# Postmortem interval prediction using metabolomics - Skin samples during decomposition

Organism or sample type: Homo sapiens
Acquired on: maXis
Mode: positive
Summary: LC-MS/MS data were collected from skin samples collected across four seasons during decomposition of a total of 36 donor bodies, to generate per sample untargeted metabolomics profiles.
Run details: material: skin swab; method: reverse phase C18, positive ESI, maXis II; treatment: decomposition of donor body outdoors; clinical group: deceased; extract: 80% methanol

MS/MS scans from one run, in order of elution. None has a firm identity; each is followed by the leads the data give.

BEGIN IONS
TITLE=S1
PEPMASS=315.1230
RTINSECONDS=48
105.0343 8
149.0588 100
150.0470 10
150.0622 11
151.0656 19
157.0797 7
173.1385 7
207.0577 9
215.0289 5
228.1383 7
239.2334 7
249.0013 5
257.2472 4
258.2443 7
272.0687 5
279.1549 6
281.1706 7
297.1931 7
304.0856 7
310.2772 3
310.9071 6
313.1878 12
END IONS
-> [M+H]+ of C18H18O5, probably Diethylene glycol dibenzoate, O=C(OCCOCCOC(=O)c1ccccc1)c1ccccc1. This scan alone may not settle the call. (p = 0.87).
Chance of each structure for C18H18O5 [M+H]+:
- Diethylene glycol dibenzoate, O=C(OCCOCCOC(=O)c1ccccc1)c1ccccc1: 0.87
- something else: 0.13
Fragment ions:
- m/z 149.0588 C9H9O2+
- m/z 105.0343 C7H5O+ benzoyl

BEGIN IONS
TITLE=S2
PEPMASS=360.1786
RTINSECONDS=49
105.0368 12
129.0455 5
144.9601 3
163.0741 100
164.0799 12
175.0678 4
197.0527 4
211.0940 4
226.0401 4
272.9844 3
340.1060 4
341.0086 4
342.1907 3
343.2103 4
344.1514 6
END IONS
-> [M+NH4]+ of C20H22O5; probably Di(propylene glycol) dibenzoate, CC(COCC(C)OC(=O)c1ccccc1)OC(=O)c1ccccc1 or a near isomer. Likely class: Benzene and substituted derivatives. This scan alone may not settle the call. (p = 0.79).
Chance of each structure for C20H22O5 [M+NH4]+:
- Di(propylene glycol) dibenzoate, CC(COCC(C)OC(=O)c1ccccc1)OC(=O)c1ccccc1: 0.46
- 2-(2-benzoyloxypropoxy)propyl benzoate, CC(COC(=O)c1ccccc1)OCC(C)OC(=O)c1ccccc1: 0.19
- 2-(1-benzoyloxypropan-2-yloxy)propyl benzoate, CC(COC(=O)c1ccccc1)OC(C)COC(=O)c1ccccc1: 0.09
- 3-(3-benzoyloxypropoxy)propyl benzoate, O=C(OCCCOCCCOC(=O)c1ccccc1)c1ccccc1: 0.08
- something else: 0.18
Fragment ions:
- m/z 344.1514 C19H22NO5+
- m/z 163.0741 C10H11O2+

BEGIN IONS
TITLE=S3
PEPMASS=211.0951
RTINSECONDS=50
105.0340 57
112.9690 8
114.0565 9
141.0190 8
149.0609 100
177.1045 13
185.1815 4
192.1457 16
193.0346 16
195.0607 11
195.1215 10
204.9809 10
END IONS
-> [M+H]+ of C11H14O4; best candidate, uncertain: 2-(2-Hydroxyethoxy)ethyl benzoate, O=C(OCCOCCO)c1ccccc1. (p = 0.58).
Chance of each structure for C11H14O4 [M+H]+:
- 2-(2-Hydroxyethoxy)ethyl benzoate, O=C(OCCOCCO)c1ccccc1: 0.58
- something else: 0.42
Fragment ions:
- m/z 149.0609 C9H9O2+
- m/z 141.0190 C6H5O4+
- m/z 105.0340 C7H5O+

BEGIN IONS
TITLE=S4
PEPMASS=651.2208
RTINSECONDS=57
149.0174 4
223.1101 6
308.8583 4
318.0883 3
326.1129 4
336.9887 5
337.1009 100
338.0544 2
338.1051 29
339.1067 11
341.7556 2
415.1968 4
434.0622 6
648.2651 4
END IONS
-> Best ion formula, uncertain: C36H36NaO10+. (p = 0.83)

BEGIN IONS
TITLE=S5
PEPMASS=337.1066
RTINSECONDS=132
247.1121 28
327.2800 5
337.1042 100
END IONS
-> Best ion formula, uncertain: C18H18NaO5+. This ion alone may not settle the call. (p = 0.81)

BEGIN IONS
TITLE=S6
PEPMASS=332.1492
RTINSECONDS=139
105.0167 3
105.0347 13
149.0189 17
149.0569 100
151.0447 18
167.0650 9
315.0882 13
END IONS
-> The ion is C18H22NO5+. This scan alone may not settle the call. Some main peaks are unassigned, so the spectrum may be mixed.

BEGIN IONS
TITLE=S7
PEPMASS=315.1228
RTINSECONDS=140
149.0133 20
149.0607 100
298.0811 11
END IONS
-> Best ion formula, uncertain: C18H19O5+. (p = 0.64).
Chance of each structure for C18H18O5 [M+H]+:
- Diethylene glycol dibenzoate, O=C(OCCOCCOC(=O)c1ccccc1)c1ccccc1: 0.18
- something else: 0.82
Fragment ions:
- m/z 149.0607 C9H9O2+

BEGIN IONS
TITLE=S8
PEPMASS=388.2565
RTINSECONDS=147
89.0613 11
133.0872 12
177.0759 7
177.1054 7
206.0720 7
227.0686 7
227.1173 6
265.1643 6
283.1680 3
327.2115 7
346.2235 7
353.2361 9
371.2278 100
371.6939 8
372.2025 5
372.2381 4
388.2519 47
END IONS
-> [M+Na]+ of C20H35N3O3, probably CCOC(=O)N1CCCC(N2CCC(C(=O)NC3(C)CCC3)CC2)CC1. (p = 0.83).
Chance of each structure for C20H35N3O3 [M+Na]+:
- CCOC(=O)N1CCCC(N2CCC(C(=O)NC3(C)CCC3)CC2)CC1: 0.83
- something else: 0.17
Fragment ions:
- m/z 371.2278 C20H32N2NaO3+
- m/z 227.1173 C12H16N2NaO+

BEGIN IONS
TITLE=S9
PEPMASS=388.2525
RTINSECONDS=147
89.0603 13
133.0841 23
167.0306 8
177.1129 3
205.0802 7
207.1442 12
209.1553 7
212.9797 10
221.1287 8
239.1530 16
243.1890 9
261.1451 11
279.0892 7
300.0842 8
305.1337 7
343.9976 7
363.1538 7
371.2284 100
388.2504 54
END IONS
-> Best ion formula, uncertain: C16H38NO9+. This ion alone may not settle the call. (p = 0.88).
Fragment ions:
- m/z 388.2504 C16H38NO9+ precursor
- m/z 371.2284 C16H35O9+
- m/z 209.1553 C13H21O2+
- m/z 89.0603 C4H9O2+

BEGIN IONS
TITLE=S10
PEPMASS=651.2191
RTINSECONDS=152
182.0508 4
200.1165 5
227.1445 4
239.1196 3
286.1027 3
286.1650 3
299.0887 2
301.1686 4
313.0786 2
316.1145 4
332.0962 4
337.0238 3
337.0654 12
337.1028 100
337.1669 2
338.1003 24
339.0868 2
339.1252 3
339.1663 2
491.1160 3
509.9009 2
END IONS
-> The ion is C36H36NaO10+. This scan alone may not settle the call. (p = 0.93)

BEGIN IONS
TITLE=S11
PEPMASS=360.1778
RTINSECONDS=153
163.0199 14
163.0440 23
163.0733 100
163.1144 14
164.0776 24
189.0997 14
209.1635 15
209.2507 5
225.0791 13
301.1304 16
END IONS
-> The ion is C20H26NO5+. This scan alone may not settle the call. Some main peaks are unassigned, so the spectrum may be mixed.

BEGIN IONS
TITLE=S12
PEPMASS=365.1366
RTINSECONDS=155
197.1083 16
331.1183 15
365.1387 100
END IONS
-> The ion is C20H22NaO5+. This ion alone may not settle the call.

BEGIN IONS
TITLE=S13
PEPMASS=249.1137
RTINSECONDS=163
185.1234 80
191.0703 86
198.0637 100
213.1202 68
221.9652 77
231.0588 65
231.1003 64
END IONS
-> Best ion formula, uncertain: C14H17O4+. This scan alone may not settle the call.

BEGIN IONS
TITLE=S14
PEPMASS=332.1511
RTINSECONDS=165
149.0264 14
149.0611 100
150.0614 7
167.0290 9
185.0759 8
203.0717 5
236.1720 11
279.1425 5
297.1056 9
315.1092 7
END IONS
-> Ion C18H22NO5+, likely [M+H]+ of C18H21NO5; structure open. This scan alone may not settle the call. (p = 0.74).
Fragment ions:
- m/z 203.0717 C12H11O3+
- m/z 149.0611 C9H9O2+

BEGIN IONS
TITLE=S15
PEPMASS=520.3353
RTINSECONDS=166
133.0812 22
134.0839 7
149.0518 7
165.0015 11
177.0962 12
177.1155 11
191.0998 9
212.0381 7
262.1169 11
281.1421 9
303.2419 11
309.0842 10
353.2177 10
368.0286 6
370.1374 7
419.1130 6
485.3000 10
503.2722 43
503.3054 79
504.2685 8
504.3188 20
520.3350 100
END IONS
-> Best ion formula, uncertain: C22H50NO12+. This scan alone may not settle the call.
